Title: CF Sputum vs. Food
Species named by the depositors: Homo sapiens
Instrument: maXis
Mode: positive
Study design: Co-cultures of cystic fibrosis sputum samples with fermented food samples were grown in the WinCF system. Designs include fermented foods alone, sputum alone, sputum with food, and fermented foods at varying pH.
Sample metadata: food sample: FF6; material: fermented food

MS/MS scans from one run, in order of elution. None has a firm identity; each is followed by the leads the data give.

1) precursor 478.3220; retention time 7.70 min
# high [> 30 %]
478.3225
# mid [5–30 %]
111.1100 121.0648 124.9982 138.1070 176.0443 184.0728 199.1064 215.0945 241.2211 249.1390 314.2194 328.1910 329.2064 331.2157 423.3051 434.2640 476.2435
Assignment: Unknown.

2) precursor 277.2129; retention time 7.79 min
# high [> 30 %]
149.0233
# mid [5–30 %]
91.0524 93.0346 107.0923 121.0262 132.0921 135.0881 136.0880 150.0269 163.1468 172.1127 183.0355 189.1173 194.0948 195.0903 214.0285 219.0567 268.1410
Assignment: Unknown.

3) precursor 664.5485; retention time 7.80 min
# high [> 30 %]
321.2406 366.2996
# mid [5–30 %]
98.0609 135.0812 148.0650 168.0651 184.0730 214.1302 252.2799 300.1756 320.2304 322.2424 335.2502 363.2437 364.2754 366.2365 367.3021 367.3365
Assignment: Small ions: 135.0812 C9H11O+, 98.0609 C5H8NO+.
